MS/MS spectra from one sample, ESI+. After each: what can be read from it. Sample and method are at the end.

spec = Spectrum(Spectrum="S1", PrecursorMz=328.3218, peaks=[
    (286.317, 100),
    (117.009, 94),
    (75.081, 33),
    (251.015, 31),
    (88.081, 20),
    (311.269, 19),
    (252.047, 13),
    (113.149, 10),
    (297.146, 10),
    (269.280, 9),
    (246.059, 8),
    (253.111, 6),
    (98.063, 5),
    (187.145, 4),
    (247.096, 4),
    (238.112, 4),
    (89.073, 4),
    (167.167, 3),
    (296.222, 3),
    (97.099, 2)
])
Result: Tentative composition C20H42NO2+. Much of the strong signal is not assigned to this ion. RT = 13.7 min

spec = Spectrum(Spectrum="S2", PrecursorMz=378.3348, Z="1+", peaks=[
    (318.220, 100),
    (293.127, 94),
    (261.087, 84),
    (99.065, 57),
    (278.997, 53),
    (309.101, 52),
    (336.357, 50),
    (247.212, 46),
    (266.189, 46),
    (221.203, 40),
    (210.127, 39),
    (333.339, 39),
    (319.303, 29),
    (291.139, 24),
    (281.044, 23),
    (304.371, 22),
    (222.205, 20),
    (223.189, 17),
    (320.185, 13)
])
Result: Ion formula C22H45NNaO2+; adduct and structure open. This ion alone may not settle the call. Much of the strong signal is not assigned to this ion. RT = 13.7 min

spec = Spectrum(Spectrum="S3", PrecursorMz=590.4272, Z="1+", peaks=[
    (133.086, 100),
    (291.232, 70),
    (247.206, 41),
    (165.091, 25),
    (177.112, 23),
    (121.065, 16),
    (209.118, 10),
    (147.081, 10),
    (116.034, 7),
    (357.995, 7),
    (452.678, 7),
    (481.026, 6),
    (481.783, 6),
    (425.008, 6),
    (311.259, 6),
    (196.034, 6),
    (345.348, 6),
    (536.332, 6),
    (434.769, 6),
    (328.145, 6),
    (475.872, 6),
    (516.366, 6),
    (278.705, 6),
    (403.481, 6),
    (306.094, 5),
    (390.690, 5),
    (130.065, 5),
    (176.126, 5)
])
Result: Tentatively CCCCCCCCCc1ccc(OCCOCCOCCOCCOCCOCCOCCOCCO)cc1 or a related isomer (C31H56O9, [M+NH4]+). RT = 13.5 min.
Candidates for C31H56O9 [M+NH4]+, with the chance of each: 0.33 CCCCCCCCCc1ccc(OCCOCCOCCOCCOCCOCCOCCOCCO)cc1 | 0.04 CCC(C)CCC(CC)c1ccc(OCCOCCOCCOCCOCCOCCOCCOCCO)cc1 | 0.04 CCCCCCC(C)(C)c1ccc(OCCOCCOCCOCCOCCOCCOCCOCCO)cc1 | 0.03 CCCCC(CCCC)c1ccc(OCCOCCOCCOCCOCCOCCOCCOCCO)cc1 | 0.56 other
Peak formulas, by exact mass: 121.065 = C8H9O+ | 147.081 = C10H11O+ | 165.091 = C10H13O2+ | 209.118 = C12H17O3+ | 247.206 = C17H27O+ | 291.232 = C19H31O2+ | 311.259 = C19H35O3+

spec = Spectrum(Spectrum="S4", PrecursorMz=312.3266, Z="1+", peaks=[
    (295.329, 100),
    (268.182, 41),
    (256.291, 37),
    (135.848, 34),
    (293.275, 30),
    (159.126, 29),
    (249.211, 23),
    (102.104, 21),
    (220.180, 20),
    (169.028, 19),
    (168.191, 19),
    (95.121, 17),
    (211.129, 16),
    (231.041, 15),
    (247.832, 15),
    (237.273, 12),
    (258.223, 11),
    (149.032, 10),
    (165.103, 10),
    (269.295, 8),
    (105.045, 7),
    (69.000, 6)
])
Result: Tentative composition C20H42NO+. This scan alone may not settle the call. Much of the strong signal is not assigned to this ion. RT = 13.4 min

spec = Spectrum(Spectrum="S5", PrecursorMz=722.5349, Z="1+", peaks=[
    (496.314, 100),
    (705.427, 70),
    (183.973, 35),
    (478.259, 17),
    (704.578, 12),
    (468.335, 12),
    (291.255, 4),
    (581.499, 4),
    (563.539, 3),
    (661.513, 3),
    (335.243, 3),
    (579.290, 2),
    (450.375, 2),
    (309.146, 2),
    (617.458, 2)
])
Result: Tentative composition C38H77NO9P+. This scan alone may not settle the call. RT = 13.7 min

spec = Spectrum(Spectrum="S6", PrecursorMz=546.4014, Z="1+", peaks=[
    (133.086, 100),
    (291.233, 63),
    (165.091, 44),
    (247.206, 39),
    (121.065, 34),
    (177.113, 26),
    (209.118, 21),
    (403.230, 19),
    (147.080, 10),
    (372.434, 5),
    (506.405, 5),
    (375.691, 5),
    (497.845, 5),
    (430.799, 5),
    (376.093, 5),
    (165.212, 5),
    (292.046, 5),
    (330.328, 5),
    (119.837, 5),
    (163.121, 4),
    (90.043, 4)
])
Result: Tentatively CCCCCCCCCc1ccc(OCCOCCOCCOCCOCCOCCOCCO)cc1 or a related isomer (C29H52O8, [M+NH4]+). RT = 13.6 min.
Candidates for C29H52O8 [M+NH4]+, with the chance of each: 0.21 CCCCCCCCCc1ccc(OCCOCCOCCOCCOCCOCCOCCO)cc1 | 0.17 CCCCCCC(C)(C)c1ccc(OCCOCCOCCOCCOCCOCCOCCO)cc1 | 0.62 other
Peak formulas, by exact mass: 121.065 = C8H9O+ | 147.080 = C10H11O+ | 165.091 = C10H13O2+ | 209.118 = C12H17O3+ | 247.206 = C17H27O+ | 291.233 = C19H31O2+

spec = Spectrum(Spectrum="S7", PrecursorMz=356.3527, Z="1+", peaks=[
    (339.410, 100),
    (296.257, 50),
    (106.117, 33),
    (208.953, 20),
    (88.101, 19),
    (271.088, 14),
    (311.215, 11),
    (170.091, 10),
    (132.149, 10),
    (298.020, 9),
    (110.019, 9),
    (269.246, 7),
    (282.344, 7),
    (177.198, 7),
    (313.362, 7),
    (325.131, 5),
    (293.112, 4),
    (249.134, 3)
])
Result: Ion formula C22H46NO2+; adduct and structure open. Much of the strong signal is not assigned to this ion. RT = 13.5 min

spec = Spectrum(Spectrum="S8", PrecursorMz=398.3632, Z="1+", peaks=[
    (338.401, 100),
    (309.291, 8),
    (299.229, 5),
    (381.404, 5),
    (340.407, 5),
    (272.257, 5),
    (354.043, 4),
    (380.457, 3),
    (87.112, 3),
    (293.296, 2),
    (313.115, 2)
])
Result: Tentative composition C24H48NO3+. This scan alone may not settle the call. Much of the strong signal is not assigned to this ion. RT = 13.5 min

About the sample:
Species: Homo sapiens
MS platform: LTQ Orbitrap Velos
Preparation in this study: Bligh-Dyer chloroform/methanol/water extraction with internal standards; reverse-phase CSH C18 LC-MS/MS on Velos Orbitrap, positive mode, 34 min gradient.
Time: 48 h
Strain: HEK293T
Material: cells
Data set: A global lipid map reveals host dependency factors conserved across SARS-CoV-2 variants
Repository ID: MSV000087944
